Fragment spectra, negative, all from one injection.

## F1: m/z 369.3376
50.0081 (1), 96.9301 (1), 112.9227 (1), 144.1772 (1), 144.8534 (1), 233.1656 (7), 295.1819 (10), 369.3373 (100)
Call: Ion formula C23H45O3-; adduct and structure open. A better scan would help confirm this. The spectrum may be mixed. RT = 11.8 min Collision energy 21.5.

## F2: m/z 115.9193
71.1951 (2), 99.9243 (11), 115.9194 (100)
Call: Reads as inorganic or metal-containing ion. A better scan would help confirm this. Estimated probability 0.78. RT = 11.9 min Collision energy 21.5.

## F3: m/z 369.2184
77.0888 (11), 89.9461 (11), 135.1689 (10), 219.1451 (26), 233.1666 (61, C14H21N2O- (loss of C8H8O2)), 295.1822 (100, C19H23N2O- (loss of C3H6O2)), 295.2354 (12)
Call: Best ion formula, uncertain: C22H29N2O3-. A better scan would help confirm this. Estimated probability 0.79. RT = 11.8 min Collision energy 21.5.

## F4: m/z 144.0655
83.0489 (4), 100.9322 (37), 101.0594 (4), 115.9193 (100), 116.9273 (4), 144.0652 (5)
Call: Reads as inorganic or metal-containing ion. Estimated probability 0.80. RT = 11.7 min Collision energy 21.5.

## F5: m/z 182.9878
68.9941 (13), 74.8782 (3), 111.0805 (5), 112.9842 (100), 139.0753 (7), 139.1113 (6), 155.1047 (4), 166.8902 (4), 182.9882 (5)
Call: Reads as inorganic or metal-containing ion. A better scan would help confirm this. Estimated probability 0.78. RT = 11.7 min Collision energy 21.5.

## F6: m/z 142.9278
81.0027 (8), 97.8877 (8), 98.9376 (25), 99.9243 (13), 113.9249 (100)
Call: Reads as inorganic or metal-containing ion. Estimated probability 0.80. RT = 11.9 min Collision energy 21.5.

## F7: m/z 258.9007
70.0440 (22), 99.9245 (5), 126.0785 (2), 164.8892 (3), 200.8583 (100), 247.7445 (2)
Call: Reads as inorganic or metal-containing ion. A better scan would help confirm this. Estimated probability 0.78. RT = 11.7 min Collision energy 21.5.

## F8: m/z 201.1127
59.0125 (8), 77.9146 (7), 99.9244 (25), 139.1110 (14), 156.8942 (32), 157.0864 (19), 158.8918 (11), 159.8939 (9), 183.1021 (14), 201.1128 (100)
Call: Reads as inorganic or metal-containing ion. A better scan would help confirm this. Estimated probability 0.78. The spectrum may be mixed. RT = 11.7 min Collision energy 21.5.

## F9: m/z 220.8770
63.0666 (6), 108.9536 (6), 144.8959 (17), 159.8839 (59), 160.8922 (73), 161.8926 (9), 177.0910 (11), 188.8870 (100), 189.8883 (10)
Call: Reads as inorganic or metal-containing ion. Estimated probability 0.80. RT = 12.0 min Collision energy 21.5.

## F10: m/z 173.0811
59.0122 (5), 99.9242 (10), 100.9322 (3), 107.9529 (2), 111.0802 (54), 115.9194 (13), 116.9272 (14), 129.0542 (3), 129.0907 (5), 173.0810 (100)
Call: Reads as inorganic or metal-containing ion. A better scan would help confirm this. Estimated probability 0.78. RT = 11.7 min Collision energy 21.5.

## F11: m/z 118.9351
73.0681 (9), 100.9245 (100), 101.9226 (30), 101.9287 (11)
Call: Reads as inorganic or metal-containing ion. Estimated probability 0.80. The spectrum may be mixed. RT = 11.9 min Collision energy 21.5.

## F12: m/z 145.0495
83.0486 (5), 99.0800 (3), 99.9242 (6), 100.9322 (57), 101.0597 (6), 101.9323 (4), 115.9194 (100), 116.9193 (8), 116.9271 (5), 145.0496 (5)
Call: Reads as inorganic or metal-containing ion. Estimated probability 0.80. The spectrum may be mixed. RT = 11.9 min Collision energy 21.5.

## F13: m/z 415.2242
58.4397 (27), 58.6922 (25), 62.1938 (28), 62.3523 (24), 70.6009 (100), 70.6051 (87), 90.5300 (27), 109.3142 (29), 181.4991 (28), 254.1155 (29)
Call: Best ion formula, uncertain: C21H36O6P-. May be an in-source fragment. Some main peaks are unassigned, so the spectrum may be mixed. RT = 11.9 min Collision energy 21.5.

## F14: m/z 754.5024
140.8156 (4), 144.9535 (6), 156.2027 (5), 217.2713 (5), 255.2334 (38, C16H31O2-), 277.1899 (7), 277.2176 (93, C18H29O2-), 388.4102 (5), 650.1350 (6), 653.8577 (6), 754.5048 (100, C41H73NO9P- precursor)
Call: Best ion formula, uncertain: C41H73NO9P-. Estimated probability 0.63. RT = 12.0 min Collision energy 21.5.

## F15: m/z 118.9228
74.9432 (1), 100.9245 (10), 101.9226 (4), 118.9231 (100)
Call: Reads as inorganic or metal-containing ion. A better scan would help confirm this. Estimated probability 0.78. The spectrum may be mixed. RT = 11.9 min Collision energy 21.5.

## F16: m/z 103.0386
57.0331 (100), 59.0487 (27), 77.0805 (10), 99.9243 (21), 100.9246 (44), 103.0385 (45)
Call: Losses from the precursor: CO2 to 59.0487, CH2O2 to 57.0331. RT = 11.9 min Collision energy 21.5.

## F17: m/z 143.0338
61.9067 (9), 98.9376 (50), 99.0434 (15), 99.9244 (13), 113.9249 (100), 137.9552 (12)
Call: Reads as inorganic or metal-containing ion. Estimated probability 0.80. The spectrum may be mixed. RT = 11.9 min Collision energy 21.5.

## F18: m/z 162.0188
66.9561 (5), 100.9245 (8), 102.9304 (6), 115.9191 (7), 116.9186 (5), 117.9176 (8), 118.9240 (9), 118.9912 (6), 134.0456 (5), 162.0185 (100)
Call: Reads as inorganic or metal-containing ion. Estimated probability 0.80. RT = 11.8 min Collision energy 21.5.

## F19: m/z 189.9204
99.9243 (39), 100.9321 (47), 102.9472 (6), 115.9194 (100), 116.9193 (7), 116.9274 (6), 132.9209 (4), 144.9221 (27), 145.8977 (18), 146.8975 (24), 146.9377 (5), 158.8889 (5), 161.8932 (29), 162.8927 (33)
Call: Reads as inorganic or metal-containing ion. Estimated probability 0.80. RT = 11.9 min Collision energy 21.5.

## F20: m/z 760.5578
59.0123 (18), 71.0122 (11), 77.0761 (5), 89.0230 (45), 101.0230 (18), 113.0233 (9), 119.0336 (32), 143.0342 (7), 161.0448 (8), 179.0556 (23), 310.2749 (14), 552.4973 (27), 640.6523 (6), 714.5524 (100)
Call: Ion formula C41H78NO11-; adduct and structure open. RT = 11.7 min Collision energy 21.5.

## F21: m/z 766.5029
279.2330 (100, C18H31O2-), 415.2252 (4, C21H36O6P-), 486.2607 (2), 504.2737 (5, C24H43NO8P-), 766.5038 (73, C42H73NO9P- precursor)
Call: Ion C42H73NO9P-, likely [M-H]- of C42H74NO9P; structure open. Class: Glycerophospholipids. Estimated probability 0.77. RT = 12.0 min Collision energy 21.5.
Structure candidates for C42H74NO9P [M-H]-, most likely first: CCCCCC=CCC=CCCCCCCCC(=O)OCC(COP(=O)(O)OCCNC=O)OC(=O)CCCCCCCC=CCC=CCCCCC (in silico) 0.15 | other 0.85

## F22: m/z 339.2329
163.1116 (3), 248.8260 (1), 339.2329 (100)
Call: [M-H]- of C23H32O2, probably 2,2`-Methylenebis(6-tert-butyl-p-cresol), Cc1cc(Cc2cc(C)cc(C(C)(C)C)c2O)c(O)c(C(C)(C)C)c1. RT = 11.9 min Collision energy 21.5.

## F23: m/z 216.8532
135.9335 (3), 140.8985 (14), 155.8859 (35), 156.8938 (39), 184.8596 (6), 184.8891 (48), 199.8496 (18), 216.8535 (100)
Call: Reads as inorganic or metal-containing ion. Estimated probability 0.80. The spectrum may be mixed. RT = 11.9 min Collision energy 21.5.

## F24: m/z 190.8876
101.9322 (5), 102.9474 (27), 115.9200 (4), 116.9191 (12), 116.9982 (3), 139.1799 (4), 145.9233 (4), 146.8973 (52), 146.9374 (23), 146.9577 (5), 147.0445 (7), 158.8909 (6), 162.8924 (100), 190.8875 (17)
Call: Reads as inorganic or metal-containing ion. Estimated probability 0.80. The spectrum may be mixed. RT = 11.7 min Collision energy 21.5.

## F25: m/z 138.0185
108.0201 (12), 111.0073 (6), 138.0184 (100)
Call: Reads as inorganic or metal-containing ion. A better scan would help confirm this. Estimated probability 0.78. RT = 11.9 min Collision energy 21.5.

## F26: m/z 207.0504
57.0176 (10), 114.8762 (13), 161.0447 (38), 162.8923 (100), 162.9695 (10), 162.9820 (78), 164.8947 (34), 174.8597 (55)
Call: Reads as inorganic or metal-containing ion. Estimated probability 0.80. The spectrum may be mixed. RT = 11.7 min Collision energy 21.5.

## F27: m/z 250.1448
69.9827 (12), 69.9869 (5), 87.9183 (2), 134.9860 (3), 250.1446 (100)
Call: Reads as inorganic or metal-containing ion. A better scan would help confirm this. Estimated probability 0.78. RT = 11.9 min Collision energy 21.5.

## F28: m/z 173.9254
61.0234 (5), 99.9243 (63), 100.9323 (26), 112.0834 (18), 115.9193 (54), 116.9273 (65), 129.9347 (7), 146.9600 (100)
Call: Reads as inorganic or metal-containing ion. Estimated probability 0.80. RT = 11.9 min Collision energy 21.5.

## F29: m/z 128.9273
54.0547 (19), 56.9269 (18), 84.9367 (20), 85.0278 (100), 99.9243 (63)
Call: Reads as inorganic or metal-containing ion. A better scan would help confirm this. Estimated probability 0.78. The spectrum may be mixed. RT = 11.9 min Collision energy 21.5.

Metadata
Organism: Solanum lycopersicum
Acquired on: Thermo Q Exactive Plus Orbitrap
Run details: method: C30 reversed phase, negative mode; strain: Moneymaker; treatment: control (no waterlogging); extract: isopropanol/chloroform/methanol lipid extraction; material: roots
Project: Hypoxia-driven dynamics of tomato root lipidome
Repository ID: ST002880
